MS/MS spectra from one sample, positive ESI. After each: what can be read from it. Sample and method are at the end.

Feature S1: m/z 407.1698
407.1685 / 999 precursor
389.1550 / 353
329.1383 / 296 C19H21O5+ loss of C2H6O3
283.1335 / 281 C18H19O3+ loss of C3H8O5
301.1437 / 253 C18H21O4+ loss of C3H6O4
297.1489 / 252 C19H21O3+ loss of C2H6O5
269.1538 / 251 C18H21O2+ loss of C3H6O6
269.1182 / 250 C17H17O3+ loss of C4H10O5
343.1541 / 234 C20H23O5+ loss of CH2O2 + H2O
329.1757 / 226 C20H25O4+ loss of CH2O4
287.1271 / 221 C17H19O4+ loss of C4H8O4
157.1013 / 220 C12H13+
255.1385 / 220 C17H19O2+ loss of C4H8O6
119.0857 / 218 C9H11+
311.1276 / 200 C19H19O4+ loss of C2H8O4
375.1474 / 199
159.1170 / 199 C12H15+
283.1689 / 198 C19H23O2+ loss of C2H4O6
389.1971 / 198
107.0855 / 196 C8H11+
361.1645 / 195 C20H25O6+ loss of CH2O2
171.1166 / 193 C13H15+
223.1122 / 190 C16H15O+ loss of C5H12O7
199.1115 / 187 C14H15O+
325.1797 / 187
145.1012 / 185 C11H13+
227.1065 / 182 C15H15O2+ loss of C6H12O6
371.1480 / 182 C21H23O6+ loss of 2 H2O
357.1338 / 181 C20H21O6+ loss of CH6O2
197.0964 / 181 C14H13O+
173.0963 / 180 C12H13O+
343.1910 / 179
243.1380 / 177 C16H19O2+ loss of C5H8O6
143.0858 / 176 C11H11+
347.1491 / 175 C19H23O6+ loss of C2H4O2
181.1012 / 174 C14H13+
-> Ion C21H27O8+, likely [M+H]+ of C21H26O8; structure open. (p = 0.83). RT 6.6 min.

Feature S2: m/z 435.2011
417.1933 / 999
371.1880 / 904
95.0491 / 887 C6H7O+
311.1641 / 867 C20H23O3+ loss of C3H8O5
357.1703 / 859 C21H25O5+ loss of C2H6O3
339.1602 / 807 C21H23O4+ loss of C2H8O4
107.0856 / 772 C8H11+
119.0854 / 735 C9H11+
173.0963 / 691 C12H13O+
297.1490 / 639 C19H21O3+ loss of C4H10O5
189.0911 / 619 C12H13O2+
399.1805 / 615 C23H27O6+ loss of 2 H2O
95.0857 / 604 C7H11+
159.1171 / 602 C12H15+
293.1529 / 602 C20H21O2+ loss of C3H10O6
403.1398 / 600
265.1222 / 595
223.1120 / 581 C16H15O+
175.0752 / 568 C11H11O2+
215.1071 / 566 C14H15O2+
157.1014 / 560 C12H13+
265.1589 / 560 C19H21O+ loss of C4H10O7
121.0648 / 560 C8H9O+
385.1656 / 552 C22H25O6+ loss of CH6O2
163.0758 / 546 C10H11O2+
211.1122 / 546 C15H15O+
279.1380 / 545
161.0966 / 544 C11H13O+
93.0697 / 532 C7H9+
151.0752 / 527 C9H11O2+
175.1115 / 527 C12H15O+
269.1171 / 527 C17H17O3+ loss of C6H14O5
123.0807 / 524 C8H11O+
145.1014 / 519 C11H13+
251.1066 / 519
311.1282 / 517
-> Ion formula probably C23H31O8+. (p = 0.86). RT 6.7 min.
Candidates for C23H30O8 [M+H]+, with the chance of each: COC(=O)C1CC(OC(C)=O)C(=O)C2C1(C)CCC1C(O)OC(c3ccoc3)CC12C, p=9%; CC(=O)OCC(=O)C1(O)CCC2C3C(O)C(O)C4=CC(=O)CCC4(C)C3C(=O)CC21C, p=5%; other, p=86%

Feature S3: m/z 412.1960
377.1577 / 999
395.1710 / 597 C20H27O8+ loss of NH3
331.1541 / 537 C19H23O5+ loss of CH7NO3
317.1389 / 518 C18H21O5+ loss of C2H9NO3
349.1652 / 452 C19H25O6+ loss of CH5NO2
363.1440 / 381 C19H23O7+ loss of CH7NO
299.1278 / 372 C18H19O4+ loss of C2H11NO4
359.1508 / 340
335.1498 / 316 C18H23O6+ loss of C2H7NO2
345.1331 / 314 C19H21O6+ loss of CH9NO2
359.1820 / 291
257.1179 / 287
271.1332 / 279 C17H19O3+ loss of C3H11NO5
377.1980 / 273
243.1387 / 265 C16H19O2+ loss of C4H11NO6
229.1226 / 262 C15H17O2+ loss of C5H13NO6
345.1712 / 243
285.1496 / 238 C18H21O3+ loss of C2H9NO5
313.1430 / 227 C19H21O4+ loss of CH9NO4
253.1226 / 208 C17H17O2+ loss of C3H13NO6
215.1062 / 207 C14H15O2+ loss of C6H15NO6
299.1635 / 206 C19H23O3+ loss of CH7NO5
331.1921 / 190
257.1537 / 189 C17H21O2+ loss of C3H9NO6
303.1590 / 185 C18H23O4+ loss of C2H7NO4
201.0906 / 181 C13H13O2+
303.1238 / 180 C17H19O5+ loss of C3H11NO3
239.1070 / 170
289.1439 / 170 C17H21O4+ loss of C3H9NO4
173.0962 / 168 C12H13O+
327.1226 / 163 C19H19O5+ loss of CH11NO3
171.1173 / 160 C13H15+
380.1748 / 156
109.0649 / 154 C7H9O+
119.0854 / 152 C9H11+
135.0807 / 149 C9H11O+
-> Ion C20H30NO8+, likely [M+NH4]+ of C20H26O8; structure open. (p = 0.96). RT 6.7 min.

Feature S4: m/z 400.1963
365.1584 / 999
204.1748 / 805 C14H22N+ loss of C5H8O8
305.1377 / 770 C17H21O5+ loss of C2H9NO3
347.1479 / 633
319.1537 / 563 C18H23O5+ loss of CH7NO3
383.1698 / 557 C19H27O8+ loss of NH3
333.1327 / 521 C18H21O6+ loss of CH9NO2
287.1273 / 476 C17H19O4+ loss of C2H11NO4
337.1642 / 471 C18H25O6+ loss of CH5NO2
351.1434 / 405 C18H23O7+ loss of CH7NO
259.1331 / 383 C16H19O3+ loss of C3H11NO5
323.1488 / 375 C17H23O6+ loss of C2H7NO2
245.1167 / 362
227.1069 / 340
291.1219 / 311 C16H19O5+ loss of C3H11NO3
315.1221 / 300 C18H19O5+ loss of CH11NO3
301.1429 / 300 C18H21O4+ loss of CH9NO4
277.1432 / 281 C16H21O4+ loss of C3H9NO4
273.1122 / 238 C16H17O4+ loss of C3H13NO4
263.1266 / 234
273.1484 / 233 C17H21O3+ loss of C2H9NO5
231.1377 / 227 C15H19O2+ loss of C4H11NO6
365.1965 / 225
347.1852 / 224
217.1219 / 221 C14H17O2+ loss of C5H13NO6
203.1068 / 211 C13H15O2+ loss of C6H15NO6
213.1272 / 209 C15H17O+ loss of C4H13NO7
229.1220 / 196
157.1012 / 194 C12H13+
291.1588 / 188 C17H23O4+ loss of C2H7NO4
191.1065 / 187 C12H15O2+
173.0959 / 185 C12H13O+
185.0958 / 185 C13H13O+
163.0749 / 184 C10H11O2+
187.1114 / 184 C13H15O+
309.1324 / 178
-> Ion formula C19H30NO8+; adduct and structure open. (p = 1.00). RT 6.5 min.

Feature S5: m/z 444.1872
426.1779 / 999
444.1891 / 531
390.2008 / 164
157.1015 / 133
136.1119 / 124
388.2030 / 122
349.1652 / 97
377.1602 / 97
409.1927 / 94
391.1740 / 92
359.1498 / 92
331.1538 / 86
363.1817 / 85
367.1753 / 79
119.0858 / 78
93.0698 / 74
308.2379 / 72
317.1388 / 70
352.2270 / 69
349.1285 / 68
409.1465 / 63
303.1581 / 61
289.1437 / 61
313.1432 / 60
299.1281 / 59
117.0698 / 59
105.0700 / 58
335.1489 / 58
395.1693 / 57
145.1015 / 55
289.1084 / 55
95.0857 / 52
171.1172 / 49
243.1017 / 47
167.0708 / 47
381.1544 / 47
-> Ion formula probably C20H30NO10+. This scan alone may not settle the call. RT 6.7 min.

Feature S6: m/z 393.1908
393.1929 / 999 precursor
375.1841 / 850
241.1227 / 668 C16H17O2+ loss of C5H12O5
329.1747 / 658 C20H25O4+ loss of CH2O2 + H2O
297.1489 / 646 C19H21O3+ loss of C2H8O4
315.1597 / 582 C19H23O4+ loss of C2H6O3
269.1157 / 543
357.1697 / 533 C21H25O5+ loss of 2 H2O
255.1385 / 507 C17H19O2+ loss of C4H10O5
333.1329 / 480 C18H21O6+ loss of C3H8O
269.1521 / 477
375.1349 / 473
315.1226 / 465 C18H19O5+ loss of C3H10O2
283.1697 / 464 C19H23O2+ loss of C2H6O5
301.1441 / 463 C18H21O4+ loss of C3H8O3
213.1280 / 455 C15H17O+ loss of C6H12O6
145.1008 / 432 C11H13+
227.1429 / 427 C16H19O+ loss of C5H10O6
173.0957 / 418 C12H13O+
199.1118 / 411 C14H15O+ loss of C7H14O6
287.1323 / 409
227.1067 / 404 C15H15O2+ loss of C6H14O5
297.1124 / 401 C18H17O4+ loss of C3H12O3
287.1638 / 394 C18H23O3+ loss of C3H6O4
171.1171 / 384 C13H15+
109.0649 / 383 C7H9O+
211.1119 / 378 C15H15O+ loss of C6H14O6
119.0854 / 373 C9H11+
361.1285 / 367
343.1544 / 362 C20H23O5+ loss of CH6O2
237.1280 / 360
311.1640 / 353 C20H23O3+ loss of CH6O4
183.1172 / 352 C14H15+
333.1712 / 352
229.1229 / 348 C15H17O2+ loss of C6H12O5
283.1329 / 341 C18H19O3+ loss of C3H10O4
-> Ion C21H29O7+, likely [M+H]+ of C21H28O7; structure open. (p = 0.89). RT 6.6 min.

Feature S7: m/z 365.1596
365.1589 / 999 precursor
287.1283 / 498 C17H19O4+ loss of C2H6O3
347.1859 / 488
329.1757 / 438
301.1430 / 423 C18H21O4+ loss of CH2O2 + H2O
347.1486 / 418 C19H23O6+ loss of H2O
241.1223 / 403 C16H17O2+ loss of C3H8O5
213.1272 / 402 C15H17O+ loss of C4H8O6
319.1543 / 388 C18H23O5+ loss of CH2O2
157.1016 / 368 C12H13+
245.1174 / 365 C15H17O3+ loss of C4H8O4
273.1489 / 365 C17H21O3+ loss of C2H4O4
259.1331 / 364 C16H19O3+ loss of C3H6O4
305.1383 / 346 C17H21O5+ loss of C2H4O2
301.1797 / 342
227.1068 / 320 C15H15O2+ loss of C4H10O5
273.1131 / 294 C16H17O4+ loss of C3H8O3
283.1692 / 275
171.1169 / 271 C13H15+ loss of C6H10O7
119.0856 / 270 C9H11+
199.1120 / 268 C14H15O+ loss of C5H10O6
329.1385 / 262 C19H21O5+ loss of 2 H2O
287.1638 / 258 C18H23O3+ loss of CH2O4
231.1374 / 256 C15H19O2+ loss of C4H6O5
185.0968 / 254 C13H13O+ loss of C6H12O6
227.1426 / 253 C16H19O+ loss of C3H6O6
245.1528 / 250 C16H21O2+ loss of C3H4O5
269.1519 / 246
107.0854 / 246 C8H11+
269.1182 / 245 C17H17O3+ loss of C2H8O4
187.1117 / 243 C13H15O+ loss of C6H10O6
255.1384 / 241 C17H19O2+ loss of C2H6O5
315.1239 / 241 C18H19O5+ loss of CH6O2
145.1016 / 239 C11H13+
241.1590 / 237 C17H21O+ loss of C2H4O6
105.0700 / 235 C8H9+
-> Ion C19H25O7+, likely [M+H]+ of C19H24O7; structure open. (p = 0.86). RT 6.7 min.

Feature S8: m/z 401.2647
114.0914 / 999 C6H12NO+
256.1545 / 793 C13H22NO4+ loss of C7H15NO2
224.1283 / 698 C12H18NO3+ loss of C8H19NO3
96.0808 / 542 C6H10N+
129.0910 / 527 C7H13O2+
206.1176 / 501 C12H16NO2+ loss of C8H21NO4
401.2648 / 475 precursor
228.1597 / 171 C12H22NO3+ loss of C8H15NO3
178.1227 / 146 C11H16NO+
146.1177 / 98 C7H16NO2+
180.1383 / 79 C11H18NO+
97.0648 / 57 C6H9O+
242.1393 / 21
-> Tentatively COC(=O)CCCCCNC(=O)CCCCC(=O)NCCCCCC(=O)OC (C20H36N2O6, [M+H]+). Likely class: Fatty Acyls. (p = 0.63). RT 6.6 min.
Candidates for C20H36N2O6 [M+H]+, with the chance of each: COC(=O)CCCCCNC(=O)CCCCC(=O)NCCCCCC(=O)OC, p=63%; other, p=37%

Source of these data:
Source given for the study: environmental samples
Acquired on: Q Exactive
Study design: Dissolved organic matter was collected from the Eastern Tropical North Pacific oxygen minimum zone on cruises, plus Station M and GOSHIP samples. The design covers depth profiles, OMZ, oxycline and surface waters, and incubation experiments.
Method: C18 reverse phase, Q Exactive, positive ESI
Extract: solid phase extraction (PPL), methanol
Material: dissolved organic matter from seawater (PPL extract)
Dataset: Lab ETNP 2017 and 2018
Keywords: DOM, marine metabolomes
MassIVE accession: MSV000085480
